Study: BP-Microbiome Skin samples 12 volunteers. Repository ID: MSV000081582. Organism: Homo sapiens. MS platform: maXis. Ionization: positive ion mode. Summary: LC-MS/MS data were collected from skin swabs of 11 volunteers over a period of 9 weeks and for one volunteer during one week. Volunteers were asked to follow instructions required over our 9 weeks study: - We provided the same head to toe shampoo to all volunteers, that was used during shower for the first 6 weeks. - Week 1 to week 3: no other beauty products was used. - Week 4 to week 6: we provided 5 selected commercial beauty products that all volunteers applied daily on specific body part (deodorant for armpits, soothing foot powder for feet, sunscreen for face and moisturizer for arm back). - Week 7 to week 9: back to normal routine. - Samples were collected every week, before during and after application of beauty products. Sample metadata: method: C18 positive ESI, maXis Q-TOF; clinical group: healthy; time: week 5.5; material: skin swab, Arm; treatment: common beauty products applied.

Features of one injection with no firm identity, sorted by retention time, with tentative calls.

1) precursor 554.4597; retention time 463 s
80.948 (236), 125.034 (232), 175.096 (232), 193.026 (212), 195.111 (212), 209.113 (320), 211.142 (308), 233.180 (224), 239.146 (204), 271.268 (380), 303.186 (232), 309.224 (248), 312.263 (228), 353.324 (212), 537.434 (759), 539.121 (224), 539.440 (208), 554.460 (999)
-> Best ion formula, uncertain: C29H64NO8+. This scan alone may not settle the call.

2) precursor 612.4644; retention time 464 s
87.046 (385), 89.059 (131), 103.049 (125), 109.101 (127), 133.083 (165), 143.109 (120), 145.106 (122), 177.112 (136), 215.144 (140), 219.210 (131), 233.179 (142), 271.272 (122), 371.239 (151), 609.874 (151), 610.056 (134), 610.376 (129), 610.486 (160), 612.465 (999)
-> Fragments with one fitting formula: 103.049 C3H7N2O2+, 89.059 C4H9O2+. Possible markers: 89.059 (polyethylene glycol unit). No confident formula. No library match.

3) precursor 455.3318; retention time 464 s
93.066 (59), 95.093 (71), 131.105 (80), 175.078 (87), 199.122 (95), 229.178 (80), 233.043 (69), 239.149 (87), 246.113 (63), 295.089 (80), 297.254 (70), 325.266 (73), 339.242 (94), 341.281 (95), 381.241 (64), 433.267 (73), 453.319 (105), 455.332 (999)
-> Best ion formula, uncertain: C24H48NaO6+. This ion alone may not settle the call.
